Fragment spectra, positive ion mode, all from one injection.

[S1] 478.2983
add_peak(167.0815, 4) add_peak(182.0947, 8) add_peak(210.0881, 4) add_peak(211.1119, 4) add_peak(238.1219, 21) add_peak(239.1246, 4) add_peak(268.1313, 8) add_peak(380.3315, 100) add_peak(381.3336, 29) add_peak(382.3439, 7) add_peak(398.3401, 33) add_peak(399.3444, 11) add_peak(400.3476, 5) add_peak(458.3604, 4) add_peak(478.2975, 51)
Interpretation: Tentative composition C27H44NO4S+. This scan alone may not settle the call. Observed at 181 s.

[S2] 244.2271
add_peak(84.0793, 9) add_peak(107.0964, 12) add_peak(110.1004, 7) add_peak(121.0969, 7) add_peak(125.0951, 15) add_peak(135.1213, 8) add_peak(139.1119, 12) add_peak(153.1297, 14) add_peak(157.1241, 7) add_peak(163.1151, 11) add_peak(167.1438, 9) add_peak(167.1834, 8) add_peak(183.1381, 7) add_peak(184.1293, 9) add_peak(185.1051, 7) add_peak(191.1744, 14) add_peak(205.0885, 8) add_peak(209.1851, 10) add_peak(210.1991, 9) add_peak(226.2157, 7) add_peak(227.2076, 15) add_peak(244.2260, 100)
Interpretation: Tentative composition C14H30NO2+. Observed at 183 s.

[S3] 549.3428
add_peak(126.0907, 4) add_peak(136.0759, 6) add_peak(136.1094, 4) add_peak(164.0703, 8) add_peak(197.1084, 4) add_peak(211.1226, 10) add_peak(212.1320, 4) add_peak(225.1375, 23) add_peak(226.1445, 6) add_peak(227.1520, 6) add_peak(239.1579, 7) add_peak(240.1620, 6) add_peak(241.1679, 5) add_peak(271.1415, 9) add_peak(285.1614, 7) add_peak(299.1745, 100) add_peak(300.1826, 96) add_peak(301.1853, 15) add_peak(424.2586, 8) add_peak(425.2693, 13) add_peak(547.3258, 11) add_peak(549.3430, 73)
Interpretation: C32H45N4O4+; most likely C32H44N4O4 as [M+H]+. No structure assigned. Likely class: Tetrapyrroles and derivatives. This scan alone may not settle the call. Estimated probability 0.89. Observed at 184 s.
Peak assignments: 549.3430 C32H45N4O4+ (precursor); 425.2693 C30H35NO+•; 299.1745 C18H23N2O2+; 285.1614 C22H21+; 271.1415 C16H19N2O2+; 241.1679 C16H21N2+; 227.1520 C15H19N2+; 225.1375 C15H17N2+; 211.1226 C14H15N2+; 164.0703 C9H10NO2+; 126.0907 C7H12NO+

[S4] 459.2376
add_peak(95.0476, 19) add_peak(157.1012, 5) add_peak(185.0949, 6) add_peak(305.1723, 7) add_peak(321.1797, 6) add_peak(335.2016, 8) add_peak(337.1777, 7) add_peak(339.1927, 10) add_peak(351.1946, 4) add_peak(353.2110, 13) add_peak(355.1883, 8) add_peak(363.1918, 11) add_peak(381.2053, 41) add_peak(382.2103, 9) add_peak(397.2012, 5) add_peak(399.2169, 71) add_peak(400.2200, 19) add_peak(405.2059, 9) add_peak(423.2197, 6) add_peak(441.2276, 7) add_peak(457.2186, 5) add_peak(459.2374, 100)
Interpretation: Composition C26H35O7+; not identified further. This scan alone may not settle the call. Observed at 185 s.

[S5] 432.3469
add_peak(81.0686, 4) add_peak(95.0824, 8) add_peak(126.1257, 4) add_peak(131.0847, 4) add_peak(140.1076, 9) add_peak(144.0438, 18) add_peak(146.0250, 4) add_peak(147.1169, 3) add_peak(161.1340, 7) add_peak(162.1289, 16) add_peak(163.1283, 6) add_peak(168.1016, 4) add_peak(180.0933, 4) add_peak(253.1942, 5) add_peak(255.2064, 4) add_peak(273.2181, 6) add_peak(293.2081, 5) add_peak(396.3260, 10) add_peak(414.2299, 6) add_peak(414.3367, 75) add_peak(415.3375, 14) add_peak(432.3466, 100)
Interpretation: Composition C27H46NO3+; not identified further. This scan alone may not settle the call. Observed at 186 s.

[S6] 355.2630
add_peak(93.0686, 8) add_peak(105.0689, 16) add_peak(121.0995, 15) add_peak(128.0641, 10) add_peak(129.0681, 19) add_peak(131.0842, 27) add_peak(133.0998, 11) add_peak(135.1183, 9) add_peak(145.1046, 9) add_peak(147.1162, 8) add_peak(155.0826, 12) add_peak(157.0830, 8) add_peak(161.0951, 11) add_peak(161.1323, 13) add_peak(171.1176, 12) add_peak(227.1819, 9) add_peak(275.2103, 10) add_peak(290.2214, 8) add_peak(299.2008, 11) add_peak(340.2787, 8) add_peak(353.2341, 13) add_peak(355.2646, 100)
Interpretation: Fragments with one fitting formula: 147.1162 C11H15+, 133.0998 C10H13+, 131.0842 C10H11+, 105.0689 C8H9+. Observed at 187 s.

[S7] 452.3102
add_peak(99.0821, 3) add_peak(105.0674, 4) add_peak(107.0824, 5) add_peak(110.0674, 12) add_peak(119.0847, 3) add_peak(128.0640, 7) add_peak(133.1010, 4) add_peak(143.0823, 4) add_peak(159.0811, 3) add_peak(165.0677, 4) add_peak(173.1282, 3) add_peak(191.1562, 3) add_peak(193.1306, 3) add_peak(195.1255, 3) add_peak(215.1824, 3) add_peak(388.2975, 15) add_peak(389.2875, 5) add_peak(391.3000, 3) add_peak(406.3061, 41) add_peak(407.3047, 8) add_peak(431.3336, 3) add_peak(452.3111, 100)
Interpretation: Tentative composition C24H42N3O5+. This scan alone may not settle the call. Observed at 189 s.

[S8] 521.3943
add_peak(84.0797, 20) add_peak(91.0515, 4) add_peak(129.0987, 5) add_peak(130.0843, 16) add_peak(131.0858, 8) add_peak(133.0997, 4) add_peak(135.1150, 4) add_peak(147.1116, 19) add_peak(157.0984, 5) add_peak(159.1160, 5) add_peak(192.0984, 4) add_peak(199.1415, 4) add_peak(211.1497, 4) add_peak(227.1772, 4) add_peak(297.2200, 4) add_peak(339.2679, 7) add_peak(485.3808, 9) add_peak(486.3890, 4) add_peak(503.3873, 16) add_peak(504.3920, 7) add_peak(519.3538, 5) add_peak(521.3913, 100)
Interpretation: C30H53N2O5+; most likely C30H52N2O5 as [M+H]+. No structure assigned. Observed at 189 s.

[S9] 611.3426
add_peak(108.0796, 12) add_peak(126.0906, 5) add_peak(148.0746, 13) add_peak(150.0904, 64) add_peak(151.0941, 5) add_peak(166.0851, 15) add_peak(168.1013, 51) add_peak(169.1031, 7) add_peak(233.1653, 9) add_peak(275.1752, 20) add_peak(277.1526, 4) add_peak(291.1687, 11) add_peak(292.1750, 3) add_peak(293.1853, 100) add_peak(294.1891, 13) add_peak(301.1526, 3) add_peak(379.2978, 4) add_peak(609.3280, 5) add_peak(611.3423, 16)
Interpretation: C33H47N4O7+; most likely C33H46N4O7 as [M+H]+. No structure assigned. Likely class: Tetrapyrroles and derivatives. Estimated probability 0.82. Observed at 191 s.
Peak assignments: 611.3423 C33H47N4O7+ (precursor); 293.1853 C16H25N2O3+; 291.1687 C16H23N2O3+; 277.1526 C15H21N2O3+; 168.1013 C9H14NO2+; 166.0851 C9H12NO2+; 150.0904 C9H12NO+; 148.0746 C9H10NO+; 126.0906 C7H12NO+; 108.0796 C7H10N+

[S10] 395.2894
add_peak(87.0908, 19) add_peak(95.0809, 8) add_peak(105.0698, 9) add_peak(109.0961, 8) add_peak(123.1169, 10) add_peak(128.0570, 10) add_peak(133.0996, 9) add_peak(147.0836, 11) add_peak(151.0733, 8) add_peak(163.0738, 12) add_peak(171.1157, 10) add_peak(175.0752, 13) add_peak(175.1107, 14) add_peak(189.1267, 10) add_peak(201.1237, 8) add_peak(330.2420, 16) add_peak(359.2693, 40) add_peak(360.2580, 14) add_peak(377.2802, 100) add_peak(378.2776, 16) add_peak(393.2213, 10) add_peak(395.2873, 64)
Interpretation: Tentative composition C22H39N2O4+. This scan alone may not settle the call. Observed at 191 s.

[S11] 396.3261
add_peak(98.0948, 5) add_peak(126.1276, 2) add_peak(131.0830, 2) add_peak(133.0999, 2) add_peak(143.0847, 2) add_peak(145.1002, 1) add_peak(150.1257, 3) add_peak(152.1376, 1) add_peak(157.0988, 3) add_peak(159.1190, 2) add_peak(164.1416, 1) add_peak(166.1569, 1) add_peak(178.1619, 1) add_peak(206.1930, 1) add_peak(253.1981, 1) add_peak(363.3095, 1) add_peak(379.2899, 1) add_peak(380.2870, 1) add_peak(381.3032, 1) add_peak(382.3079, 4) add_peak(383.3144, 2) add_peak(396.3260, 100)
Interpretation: Fragments with one fitting formula: 145.1002 C11H13+, 143.0847 C11H11+, 133.0999 C10H13+. Observed at 193 s.

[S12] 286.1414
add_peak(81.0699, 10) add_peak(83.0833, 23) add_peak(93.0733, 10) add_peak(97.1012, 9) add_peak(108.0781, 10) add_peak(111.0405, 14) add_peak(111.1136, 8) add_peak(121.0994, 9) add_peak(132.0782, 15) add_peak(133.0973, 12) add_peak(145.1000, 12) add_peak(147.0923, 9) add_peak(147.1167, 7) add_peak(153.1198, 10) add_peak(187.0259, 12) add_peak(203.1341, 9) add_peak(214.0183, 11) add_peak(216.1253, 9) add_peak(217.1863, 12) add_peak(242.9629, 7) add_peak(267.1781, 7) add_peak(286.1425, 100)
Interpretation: Fragments with one fitting formula: 145.1000 C11H13+, 97.1012 C7H13+, 81.0699 C6H9+. Observed at 194 s.

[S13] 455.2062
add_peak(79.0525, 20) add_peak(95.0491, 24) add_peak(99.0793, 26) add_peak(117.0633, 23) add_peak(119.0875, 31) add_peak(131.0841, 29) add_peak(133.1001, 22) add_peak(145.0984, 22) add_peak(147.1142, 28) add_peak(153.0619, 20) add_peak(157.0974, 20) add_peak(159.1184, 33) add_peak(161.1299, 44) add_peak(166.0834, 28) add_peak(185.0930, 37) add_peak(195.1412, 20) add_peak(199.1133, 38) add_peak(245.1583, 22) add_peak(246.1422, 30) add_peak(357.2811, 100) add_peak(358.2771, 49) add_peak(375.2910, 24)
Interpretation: Composition C26H31O7+; not identified further. This scan alone may not settle the call. Some main peaks are unassigned, so the spectrum may be mixed. Observed at 195 s.

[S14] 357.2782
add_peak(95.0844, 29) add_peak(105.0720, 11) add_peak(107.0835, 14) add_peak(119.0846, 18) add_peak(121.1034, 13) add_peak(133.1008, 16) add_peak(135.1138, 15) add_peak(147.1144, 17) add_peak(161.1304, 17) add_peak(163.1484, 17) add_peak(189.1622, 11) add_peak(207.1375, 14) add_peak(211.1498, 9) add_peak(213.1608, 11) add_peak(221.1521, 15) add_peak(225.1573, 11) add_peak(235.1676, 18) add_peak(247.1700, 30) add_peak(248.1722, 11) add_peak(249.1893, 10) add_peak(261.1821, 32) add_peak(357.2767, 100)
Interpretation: Composition C24H37O2+; not identified further. Observed at 195 s.

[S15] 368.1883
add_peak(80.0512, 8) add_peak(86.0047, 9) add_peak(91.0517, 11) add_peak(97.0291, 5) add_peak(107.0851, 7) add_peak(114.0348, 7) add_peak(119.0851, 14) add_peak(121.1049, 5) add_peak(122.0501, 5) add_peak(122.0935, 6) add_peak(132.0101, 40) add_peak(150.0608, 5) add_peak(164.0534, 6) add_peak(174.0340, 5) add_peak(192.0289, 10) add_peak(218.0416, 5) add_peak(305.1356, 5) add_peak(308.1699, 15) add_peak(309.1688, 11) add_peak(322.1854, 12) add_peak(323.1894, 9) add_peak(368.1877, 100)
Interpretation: Tentative composition C19H30NO4S+. Observed at 197 s.

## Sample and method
Organism or sample type: Homo sapiens
Mass spectrometer: maXis
Sample metadata: extract: methanol-water (1:1); material: feces; method: reverse phase C18, ESI positive, maXis II; clinical group: healthy
Data set: twin study
Keywords: fecal, NAFLD, twins
Accession: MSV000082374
